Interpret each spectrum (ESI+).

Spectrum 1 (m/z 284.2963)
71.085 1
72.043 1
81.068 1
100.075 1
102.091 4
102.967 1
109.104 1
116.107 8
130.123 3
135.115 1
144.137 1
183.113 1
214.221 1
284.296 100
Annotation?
Tentative composition C18H38NO+. This scan alone may not settle the call. (p = 0.84). RT = 7.6 min.
Annotated peaks: 284.296 C18H38NO+ precursor | 130.123 C7H16NO+ | 116.107 C6H14NO+ | 102.091 C5H12NO+ | 100.075 C5H10NO+ | 71.085 C5H11+

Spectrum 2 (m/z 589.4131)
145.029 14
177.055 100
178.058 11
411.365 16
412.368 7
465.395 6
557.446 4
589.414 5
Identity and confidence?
C35H57O7+; most likely C35H56O7 as [M+H]+. No structure assigned. (p = 0.72). RT = 7.6 min.
Structure candidates for C35H56O7 [M+H]+, most likely first: COc1cc(C=CC(=O)OCC2COC(=O)CCCCCCCCCCCCCCCCCCCCCO2)ccc1O (40%) | none of these (60%)
Annotated peaks: 589.414 C35H57O7+ precursor | 465.395 C29H53O4+ | 411.365 C29H47O+ | 177.055 C10H9O3+ | 145.029 C9H5O2+

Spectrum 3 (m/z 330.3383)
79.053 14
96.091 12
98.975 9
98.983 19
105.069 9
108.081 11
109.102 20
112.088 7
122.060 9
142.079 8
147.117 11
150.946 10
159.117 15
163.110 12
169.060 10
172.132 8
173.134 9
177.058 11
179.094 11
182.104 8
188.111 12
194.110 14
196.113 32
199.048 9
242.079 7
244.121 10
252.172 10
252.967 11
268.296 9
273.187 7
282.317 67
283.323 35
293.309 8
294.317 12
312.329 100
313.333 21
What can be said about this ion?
Tentative composition C20H44NO2+. (p = 0.83). RT = 7.6 min.
Annotated peaks: 312.329 C20H42NO+ (loss of H2O) | 294.317 C20H40N+ (loss of 2 H2O) | 282.317 C19H40N+ (loss of CH4O2) | 109.102 C8H13+

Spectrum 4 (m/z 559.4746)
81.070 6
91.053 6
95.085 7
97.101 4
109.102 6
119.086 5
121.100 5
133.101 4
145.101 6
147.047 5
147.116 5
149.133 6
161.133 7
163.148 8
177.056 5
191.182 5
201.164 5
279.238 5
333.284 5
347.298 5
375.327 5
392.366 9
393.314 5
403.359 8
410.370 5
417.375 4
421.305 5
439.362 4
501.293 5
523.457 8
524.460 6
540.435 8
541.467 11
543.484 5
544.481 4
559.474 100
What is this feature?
Tentative composition C36H63O4+. (p = 0.83). RT = 7.6 min.
Annotated peaks: 559.474 C36H63O4+ precursor | 541.467 C36H61O3+ (loss of H2O) | 524.460 C36H60O2+• | 417.375 C28H49O2+ | 403.359 C27H47O2+ | 375.327 C25H43O2+ | 347.298 C23H39O2+ | 201.164 C15H21+ | 177.056 C10H9O3+ | 163.148 C12H19+ | 161.133 C12H17+ | 149.133 C11H17+ | 147.116 C11H15+ | 145.101 C11H13+ | 133.101 C10H13+ | 119.086 C9H11+ | 109.102 C8H13+ | 97.101 C7H13+ | 95.085 C7H11+ | 81.070 C6H9+

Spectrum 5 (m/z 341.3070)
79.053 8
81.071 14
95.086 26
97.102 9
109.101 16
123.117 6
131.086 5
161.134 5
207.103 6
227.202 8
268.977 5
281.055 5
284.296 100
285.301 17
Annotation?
Tentative composition C21H41O3+. Some main peaks are unassigned, so the spectrum may be mixed. RT = 7.6 min

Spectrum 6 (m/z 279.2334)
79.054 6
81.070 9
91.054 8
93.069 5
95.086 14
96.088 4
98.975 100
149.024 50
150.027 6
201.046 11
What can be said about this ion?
Tentative composition C18H31O2+. The call may need more than this one scan. Some main peaks are unassigned, so the spectrum may be mixed. RT = 7.6 min

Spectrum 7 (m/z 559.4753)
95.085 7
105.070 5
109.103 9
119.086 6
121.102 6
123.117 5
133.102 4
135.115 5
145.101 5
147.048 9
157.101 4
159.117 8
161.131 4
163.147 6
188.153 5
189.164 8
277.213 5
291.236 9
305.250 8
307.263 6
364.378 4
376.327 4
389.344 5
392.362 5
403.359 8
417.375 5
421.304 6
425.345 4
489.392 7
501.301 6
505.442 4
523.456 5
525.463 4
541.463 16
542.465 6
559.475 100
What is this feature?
Tentative composition C36H63O4+. (p = 0.83). RT = 7.6 min.
Annotated peaks: 559.475 C36H63O4+ precursor | 541.463 C36H61O3+ (loss of H2O) | 523.456 C36H59O2+ (loss of 2 H2O) | 505.442 C36H57O+ (loss of 3 H2O) | 489.392 C31H53O4+ (loss of C5H10) | 417.375 C28H49O2+ | 403.359 C27H47O2+ | 389.344 C26H45O2+ | 307.263 C20H35O2+ | 305.250 C20H33O2+ | 189.164 C14H21+ | 159.117 C12H15+ | 157.101 C12H13+ | 145.101 C11H13+ | 133.102 C10H13+ | 123.117 C9H15+ | 121.102 C9H13+ | 119.086 C9H11+ | 109.103 C8H13+ | 105.070 C8H9+ | 95.085 C7H11+

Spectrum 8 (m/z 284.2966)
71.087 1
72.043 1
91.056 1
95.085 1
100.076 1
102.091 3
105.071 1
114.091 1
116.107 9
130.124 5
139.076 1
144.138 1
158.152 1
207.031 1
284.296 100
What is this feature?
Tentative composition C18H38NO+. This scan alone may not settle the call. (p = 0.84). RT = 7.7 min.
Annotated peaks: 284.296 C18H38NO+ precursor | 144.138 C8H18NO+ | 130.124 C7H16NO+ | 116.107 C6H14NO+ | 114.091 C6H12NO+ | 102.091 C5H12NO+ | 100.076 C5H10NO+ | 95.085 C7H11+ | 71.087 C5H11+

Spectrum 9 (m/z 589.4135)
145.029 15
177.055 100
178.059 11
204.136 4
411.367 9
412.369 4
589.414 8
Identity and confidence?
C35H57O7+; most likely C35H56O7 as [M+H]+. No structure assigned. (p = 0.73). RT = 7.7 min.
Structure candidates for C35H56O7 [M+H]+, most likely first: COc1cc(C=CC(=O)OCC2COC(=O)CCCCCCCCCCCCCCCCCCCCCO2)ccc1O (40%) | none of these (60%)
Annotated peaks: 589.414 C35H57O7+ precursor | 177.055 C10H9O3+ | 145.029 C9H5O2+

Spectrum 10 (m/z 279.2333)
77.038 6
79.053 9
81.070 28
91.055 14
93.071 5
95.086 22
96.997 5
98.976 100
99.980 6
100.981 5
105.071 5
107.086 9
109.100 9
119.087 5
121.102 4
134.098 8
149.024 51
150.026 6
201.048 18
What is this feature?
Tentative composition C18H31O2+. The call may need more than this one scan. Some main peaks are unassigned, so the spectrum may be mixed. RT = 7.7 min

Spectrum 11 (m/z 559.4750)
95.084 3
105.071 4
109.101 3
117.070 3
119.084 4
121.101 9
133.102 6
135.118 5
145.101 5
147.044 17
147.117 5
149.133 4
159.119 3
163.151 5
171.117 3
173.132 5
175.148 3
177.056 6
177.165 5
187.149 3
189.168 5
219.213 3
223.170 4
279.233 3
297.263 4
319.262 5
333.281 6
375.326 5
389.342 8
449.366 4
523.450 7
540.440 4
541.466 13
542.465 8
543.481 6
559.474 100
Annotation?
Tentative composition C36H63O4+. (p = 0.81). RT = 7.7 min.
Structure candidates for C36H62O4 [M+H]+, most likely first: CCC=CCC=CCC=CCC=CCCCCC(=O)OC(CCCCCCCCCC)CCCCCCC(=O)O (4%) | CCC=CCC=CCC=CCC=CCCCCC(=O)OC(CCCCCCCCC)CCCCCCCC(=O)O (4%) | CCC=CCC=CCC=CCC=CCCCCC(=O)OC(CCCCCCCCCCC)CCCCCC(=O)O (4%) | CCCCCC=CCC=CCC=CCC=CCCCC(=O)OCCCCCCCCCCCCCCCC(=O)O (3%) | none of these (85%)
Annotated peaks: 559.474 C36H63O4+ precursor | 541.466 C36H61O3+ (loss of H2O) | 523.450 C36H59O2+ (loss of 2 H2O) | 449.366 C28H49O4+ | 389.342 C26H45O2+ | 375.326 C25H43O2+ | 333.281 C22H37O2+ | 319.262 C21H35O2+ | 279.233 C18H31O2+ | 223.170 C14H23O2+ | 219.213 C16H27+ | 187.149 C14H19+ | 177.165 C13H21+ | 177.056 C10H9O3+ | 175.148 C13H19+ | 171.117 C13H15+ | 149.133 C11H17+ | 147.117 C11H15+ | 147.044 C9H7O2+ | 145.101 C11H13+ | 135.118 C10H15+ | 133.102 C10H13+ | 121.101 C9H13+ | 117.070 C9H9+ | 109.101 C8H13+ | 105.071 C8H9+

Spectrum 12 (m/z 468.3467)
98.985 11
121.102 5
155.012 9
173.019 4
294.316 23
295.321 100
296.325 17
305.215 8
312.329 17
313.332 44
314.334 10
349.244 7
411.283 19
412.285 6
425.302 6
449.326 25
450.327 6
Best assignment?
Ion formula C23H51NO6P+; adduct and structure open. RT = 7.7 min

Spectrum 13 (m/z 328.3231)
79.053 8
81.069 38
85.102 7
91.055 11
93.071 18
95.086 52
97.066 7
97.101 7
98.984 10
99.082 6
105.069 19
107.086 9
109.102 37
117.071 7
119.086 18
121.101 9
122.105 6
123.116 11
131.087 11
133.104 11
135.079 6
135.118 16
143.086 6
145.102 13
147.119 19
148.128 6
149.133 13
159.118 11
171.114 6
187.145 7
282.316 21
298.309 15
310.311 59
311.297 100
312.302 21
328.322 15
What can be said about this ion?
Tentatively NAE 18:0, CCCCCCCCCCCCCCCCCC(=O)NCCO or a related isomer (C20H41NO2, [M+H]+). (p = 0.63). RT = 7.7 min.
Structure candidates for C20H41NO2 [M+H]+, most likely first: NAE 18:0, CCCCCCCCCCCCCCCCCC(=O)NCCO (63%) | none of these (37%)
Annotated peaks: 328.322 C20H42NO2+ precursor | 311.297 C20H39O2+ (loss of NH3) | 310.311 C20H40NO+ (loss of H2O) | 282.316 C19H40N+ (loss of CH2O2) | 149.133 C11H17+ | 135.118 C10H15+ | 119.086 C9H11+ | 109.102 C8H13+ | 107.086 C8H11+ | 105.069 C8H9+ | 99.082 C6H11O+ | 97.101 C7H13+ | 97.066 C6H9O+ | 95.086 C7H11+ | 93.071 C7H9+ | 91.055 C7H7+ | 85.102 C6H13+ | 81.069 C6H9+

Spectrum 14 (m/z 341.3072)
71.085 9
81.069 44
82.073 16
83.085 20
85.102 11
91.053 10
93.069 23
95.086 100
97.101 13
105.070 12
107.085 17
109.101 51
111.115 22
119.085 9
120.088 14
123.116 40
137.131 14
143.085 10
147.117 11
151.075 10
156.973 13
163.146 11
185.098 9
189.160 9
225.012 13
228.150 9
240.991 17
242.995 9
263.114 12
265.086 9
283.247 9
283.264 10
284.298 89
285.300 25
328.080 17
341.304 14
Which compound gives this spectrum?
Tentative composition C21H41O3+. RT = 7.7 min

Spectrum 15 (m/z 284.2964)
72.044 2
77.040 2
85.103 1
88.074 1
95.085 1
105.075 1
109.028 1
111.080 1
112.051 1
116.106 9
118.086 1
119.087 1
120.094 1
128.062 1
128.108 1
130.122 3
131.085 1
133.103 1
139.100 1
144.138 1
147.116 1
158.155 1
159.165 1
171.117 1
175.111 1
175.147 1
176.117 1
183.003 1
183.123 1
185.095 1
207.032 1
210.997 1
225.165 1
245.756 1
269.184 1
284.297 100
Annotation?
Tentative composition C18H38NO+. (p = 0.86). RT = 7.7 min.
Annotated peaks: 284.297 C18H38NO+ precursor | 158.155 C9H20NO+ | 144.138 C8H18NO+ | 130.122 C7H16NO+ | 128.108 C7H14NO+ | 116.106 C6H14NO+ | 111.080 C7H11O+ | 95.085 C7H11+ | 72.044 C3H6NO+

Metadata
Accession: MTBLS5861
